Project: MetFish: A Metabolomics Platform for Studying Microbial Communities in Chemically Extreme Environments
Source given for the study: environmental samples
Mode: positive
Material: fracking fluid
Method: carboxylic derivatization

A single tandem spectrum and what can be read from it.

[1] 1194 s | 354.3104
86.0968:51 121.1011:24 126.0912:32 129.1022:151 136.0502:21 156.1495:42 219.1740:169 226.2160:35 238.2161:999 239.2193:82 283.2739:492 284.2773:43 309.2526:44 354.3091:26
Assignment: Fragments with one fitting formula: 86.0968 C5H12N+. Candidate ion formulas, none certain: C20H40N3O2+ (80% of fragment height). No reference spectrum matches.
